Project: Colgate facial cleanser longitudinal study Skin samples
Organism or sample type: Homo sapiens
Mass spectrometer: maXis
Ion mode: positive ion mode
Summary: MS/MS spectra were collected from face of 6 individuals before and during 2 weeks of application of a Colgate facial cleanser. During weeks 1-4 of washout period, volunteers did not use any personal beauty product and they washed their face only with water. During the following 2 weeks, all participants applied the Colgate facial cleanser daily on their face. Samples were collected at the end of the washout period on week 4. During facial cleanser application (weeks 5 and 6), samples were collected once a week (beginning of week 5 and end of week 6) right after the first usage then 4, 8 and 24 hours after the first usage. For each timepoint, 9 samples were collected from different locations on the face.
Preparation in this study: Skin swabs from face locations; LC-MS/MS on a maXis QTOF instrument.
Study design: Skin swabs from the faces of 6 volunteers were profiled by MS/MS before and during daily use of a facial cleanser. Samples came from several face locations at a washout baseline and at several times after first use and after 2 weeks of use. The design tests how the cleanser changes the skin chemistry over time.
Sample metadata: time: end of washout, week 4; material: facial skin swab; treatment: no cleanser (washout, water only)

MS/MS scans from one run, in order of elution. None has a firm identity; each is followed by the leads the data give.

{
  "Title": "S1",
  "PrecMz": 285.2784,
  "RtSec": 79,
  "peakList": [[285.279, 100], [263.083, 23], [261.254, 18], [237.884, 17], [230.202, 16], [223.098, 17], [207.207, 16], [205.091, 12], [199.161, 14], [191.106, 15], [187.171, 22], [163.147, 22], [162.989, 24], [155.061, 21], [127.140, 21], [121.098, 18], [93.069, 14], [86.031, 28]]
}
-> Ion formula probably C18H37O2+. A better scan would help confirm this. Some main peaks are unassigned, so the spectrum may be mixed.

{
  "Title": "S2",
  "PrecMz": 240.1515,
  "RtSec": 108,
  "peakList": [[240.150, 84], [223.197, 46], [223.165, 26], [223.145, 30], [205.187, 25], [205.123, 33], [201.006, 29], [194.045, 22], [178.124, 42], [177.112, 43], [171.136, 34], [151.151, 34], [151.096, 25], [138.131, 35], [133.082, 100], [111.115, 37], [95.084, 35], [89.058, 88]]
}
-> Composition C10H23O6+; not identified further. The selected precursor is its M+1 isotope peak.

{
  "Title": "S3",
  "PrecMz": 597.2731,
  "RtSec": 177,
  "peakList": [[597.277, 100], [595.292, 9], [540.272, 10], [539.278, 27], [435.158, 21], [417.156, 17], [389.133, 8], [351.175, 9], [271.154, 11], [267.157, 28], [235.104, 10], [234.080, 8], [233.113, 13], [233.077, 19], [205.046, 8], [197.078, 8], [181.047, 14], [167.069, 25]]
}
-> Unassigned.

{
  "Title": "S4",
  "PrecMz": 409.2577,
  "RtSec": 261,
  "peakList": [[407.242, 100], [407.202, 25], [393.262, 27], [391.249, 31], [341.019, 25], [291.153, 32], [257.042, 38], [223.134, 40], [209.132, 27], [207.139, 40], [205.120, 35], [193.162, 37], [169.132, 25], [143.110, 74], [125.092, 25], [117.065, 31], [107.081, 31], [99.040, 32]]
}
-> Ion formula probably C23H37O6+. Some main peaks are unassigned, so the spectrum may be mixed.

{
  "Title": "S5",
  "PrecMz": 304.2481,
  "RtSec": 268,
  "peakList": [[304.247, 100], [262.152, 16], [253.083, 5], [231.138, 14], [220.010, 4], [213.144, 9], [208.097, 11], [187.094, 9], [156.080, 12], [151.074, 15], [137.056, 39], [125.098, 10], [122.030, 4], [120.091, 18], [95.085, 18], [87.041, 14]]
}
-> Fragments with one fitting formula: 95.085 C7H11+.

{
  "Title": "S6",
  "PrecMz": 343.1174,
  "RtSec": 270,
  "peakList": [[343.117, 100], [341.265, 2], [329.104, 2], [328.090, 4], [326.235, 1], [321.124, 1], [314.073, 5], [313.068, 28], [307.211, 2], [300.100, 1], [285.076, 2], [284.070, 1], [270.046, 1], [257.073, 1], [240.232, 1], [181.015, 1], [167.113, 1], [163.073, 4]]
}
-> C19H19O6+; most likely C19H18O6 as [M+H]+. No structure assigned. Confidence 0.86.
Peaks: 343.117 = precursor; 313.068 = C17H13O6+ loss of C2H6; 285.076 = C16H13O5+ loss of C3H6O; 163.073 = C10H11O2+

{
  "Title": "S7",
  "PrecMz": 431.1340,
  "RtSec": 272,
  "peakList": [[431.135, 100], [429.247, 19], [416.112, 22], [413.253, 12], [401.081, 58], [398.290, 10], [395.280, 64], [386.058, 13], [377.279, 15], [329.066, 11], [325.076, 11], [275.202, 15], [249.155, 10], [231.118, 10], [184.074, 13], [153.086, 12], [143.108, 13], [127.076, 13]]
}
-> Composition C22H23O9+; not identified further. A better scan would help confirm this.

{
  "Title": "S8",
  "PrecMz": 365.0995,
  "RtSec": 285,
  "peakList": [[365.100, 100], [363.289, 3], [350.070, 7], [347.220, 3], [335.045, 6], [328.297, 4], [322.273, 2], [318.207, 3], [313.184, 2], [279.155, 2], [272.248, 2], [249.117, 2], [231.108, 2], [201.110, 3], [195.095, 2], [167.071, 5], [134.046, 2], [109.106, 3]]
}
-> Ion formula probably C19H18NaO6+.

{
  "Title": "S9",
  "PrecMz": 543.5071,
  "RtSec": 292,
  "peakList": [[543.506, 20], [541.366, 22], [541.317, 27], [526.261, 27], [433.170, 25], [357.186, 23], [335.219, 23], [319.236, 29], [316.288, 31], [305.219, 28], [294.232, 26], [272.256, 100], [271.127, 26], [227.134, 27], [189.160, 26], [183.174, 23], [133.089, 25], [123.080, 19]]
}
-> Ion formula probably C32H67N2O4+. Some main peaks are unassigned, so the spectrum may be mixed.

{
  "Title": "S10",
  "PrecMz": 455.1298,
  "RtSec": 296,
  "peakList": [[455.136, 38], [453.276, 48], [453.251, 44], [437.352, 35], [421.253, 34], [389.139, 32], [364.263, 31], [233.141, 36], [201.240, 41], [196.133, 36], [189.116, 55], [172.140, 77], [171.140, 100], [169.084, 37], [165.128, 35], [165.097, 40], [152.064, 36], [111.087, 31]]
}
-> Ion formula probably C22H24NaO9+. A better scan would help confirm this. Some main peaks are unassigned, so the spectrum may be mixed.

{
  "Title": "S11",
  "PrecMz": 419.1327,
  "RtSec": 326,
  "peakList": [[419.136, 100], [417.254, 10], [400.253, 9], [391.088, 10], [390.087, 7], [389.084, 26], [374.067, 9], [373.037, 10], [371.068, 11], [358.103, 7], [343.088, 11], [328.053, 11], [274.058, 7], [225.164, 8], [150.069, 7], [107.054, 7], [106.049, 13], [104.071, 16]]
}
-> Tentative formulas, best first: C20H21F2N4O2S+ 0.83. The first would be C20H20F2N4O2S as [M+H]+. If C20H21F2N4O2S+: main product ions: 389.084 C18H15F2N4O2S+, 343.088 C18H16FN2O2S+, 328.053 C16H11FN3O2S+, 225.164 C17H21+, 150.069 C4H12N3OS+, 104.071 C4H10NO2+.

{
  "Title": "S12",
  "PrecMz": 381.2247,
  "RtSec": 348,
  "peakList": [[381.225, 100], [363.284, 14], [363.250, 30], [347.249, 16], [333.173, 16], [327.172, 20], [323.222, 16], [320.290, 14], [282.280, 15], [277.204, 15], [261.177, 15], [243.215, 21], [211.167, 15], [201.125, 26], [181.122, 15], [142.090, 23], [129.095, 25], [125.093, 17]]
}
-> No annotation.

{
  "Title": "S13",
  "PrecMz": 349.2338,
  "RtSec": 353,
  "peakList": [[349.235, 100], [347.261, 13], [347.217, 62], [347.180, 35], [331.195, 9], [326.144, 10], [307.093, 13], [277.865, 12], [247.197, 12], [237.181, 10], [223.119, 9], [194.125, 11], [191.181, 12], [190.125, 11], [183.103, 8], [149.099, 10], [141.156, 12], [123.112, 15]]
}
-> Ion formula probably C19H34NaO4+. This ion alone may not settle the call.

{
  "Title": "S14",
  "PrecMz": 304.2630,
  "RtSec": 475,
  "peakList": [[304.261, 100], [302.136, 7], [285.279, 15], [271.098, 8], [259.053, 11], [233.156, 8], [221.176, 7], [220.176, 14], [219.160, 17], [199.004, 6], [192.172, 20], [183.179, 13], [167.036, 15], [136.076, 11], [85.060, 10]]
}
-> Ion formula probably C20H34NO+.

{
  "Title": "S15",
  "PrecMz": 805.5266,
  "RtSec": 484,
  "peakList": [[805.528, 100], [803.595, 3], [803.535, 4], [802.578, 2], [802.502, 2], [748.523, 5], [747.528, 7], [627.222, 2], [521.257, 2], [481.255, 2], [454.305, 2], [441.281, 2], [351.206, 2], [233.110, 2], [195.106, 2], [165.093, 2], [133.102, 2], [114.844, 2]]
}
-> Not annotated.

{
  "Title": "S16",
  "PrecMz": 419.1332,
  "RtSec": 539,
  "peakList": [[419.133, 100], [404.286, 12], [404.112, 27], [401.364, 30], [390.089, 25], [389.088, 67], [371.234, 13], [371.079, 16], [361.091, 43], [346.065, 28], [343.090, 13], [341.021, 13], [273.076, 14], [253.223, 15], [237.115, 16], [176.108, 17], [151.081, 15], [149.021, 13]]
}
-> Tentatively COc1ccc(-c2oc3c(OC)c(OC)c(OC)c(O)c3c(=O)c2OC)cc1OC or a related isomer (C21H22O9, [M+H]+).

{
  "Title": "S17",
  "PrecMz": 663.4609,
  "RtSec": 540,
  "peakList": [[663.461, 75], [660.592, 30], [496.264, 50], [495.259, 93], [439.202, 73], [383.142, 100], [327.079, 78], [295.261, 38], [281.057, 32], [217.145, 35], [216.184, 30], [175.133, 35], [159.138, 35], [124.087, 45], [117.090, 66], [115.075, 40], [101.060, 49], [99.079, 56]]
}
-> Fragments with one fitting formula: 159.138 C9H19O2+.

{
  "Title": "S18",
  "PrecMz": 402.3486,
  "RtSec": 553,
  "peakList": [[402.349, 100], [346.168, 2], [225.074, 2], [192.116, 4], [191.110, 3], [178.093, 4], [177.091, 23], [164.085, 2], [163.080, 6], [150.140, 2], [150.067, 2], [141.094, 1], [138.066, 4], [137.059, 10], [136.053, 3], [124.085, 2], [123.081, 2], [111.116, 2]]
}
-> Tentative formulas, best first: C23H49NO2P+ 0.08. Fragments with one fitting formula: 123.081 C8H11O+, 111.116 C8H15+.

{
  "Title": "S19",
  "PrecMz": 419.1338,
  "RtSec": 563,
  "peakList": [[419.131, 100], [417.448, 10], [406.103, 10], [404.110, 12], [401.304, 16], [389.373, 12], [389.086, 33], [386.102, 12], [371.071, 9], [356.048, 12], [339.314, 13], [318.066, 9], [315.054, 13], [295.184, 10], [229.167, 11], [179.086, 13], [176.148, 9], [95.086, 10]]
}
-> Ion formula probably C21H23O9+.

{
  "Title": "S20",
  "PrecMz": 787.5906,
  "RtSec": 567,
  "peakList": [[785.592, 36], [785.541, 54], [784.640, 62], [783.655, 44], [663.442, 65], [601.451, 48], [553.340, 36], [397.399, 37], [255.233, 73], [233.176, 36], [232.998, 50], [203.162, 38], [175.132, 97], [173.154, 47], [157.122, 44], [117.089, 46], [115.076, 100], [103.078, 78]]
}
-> Fragments with one fitting formula: 173.154 C10H21O2+, 115.076 C6H11O2+.

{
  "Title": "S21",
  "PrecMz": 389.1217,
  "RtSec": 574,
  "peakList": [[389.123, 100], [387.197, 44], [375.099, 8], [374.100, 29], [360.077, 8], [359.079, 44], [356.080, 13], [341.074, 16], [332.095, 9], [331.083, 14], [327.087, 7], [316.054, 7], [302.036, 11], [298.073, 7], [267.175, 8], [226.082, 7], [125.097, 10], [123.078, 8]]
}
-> Ion formula probably C20H21O8+.

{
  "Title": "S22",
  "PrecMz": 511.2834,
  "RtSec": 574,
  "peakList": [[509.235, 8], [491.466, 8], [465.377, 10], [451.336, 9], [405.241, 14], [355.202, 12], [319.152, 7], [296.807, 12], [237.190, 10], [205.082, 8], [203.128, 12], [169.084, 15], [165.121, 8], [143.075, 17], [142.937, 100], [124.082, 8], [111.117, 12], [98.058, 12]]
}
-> Fragments with one fitting formula: 165.121 C6H17N2O3+, 111.117 C8H15+.

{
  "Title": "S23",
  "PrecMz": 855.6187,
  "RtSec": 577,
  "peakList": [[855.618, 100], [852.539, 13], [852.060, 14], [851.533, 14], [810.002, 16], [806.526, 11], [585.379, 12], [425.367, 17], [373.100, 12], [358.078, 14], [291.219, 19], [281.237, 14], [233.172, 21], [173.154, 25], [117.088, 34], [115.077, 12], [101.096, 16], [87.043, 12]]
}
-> Fragments with one fitting formula: 173.154 C10H21O2+, 101.096 C6H13O+, 87.043 C4H7O2+.
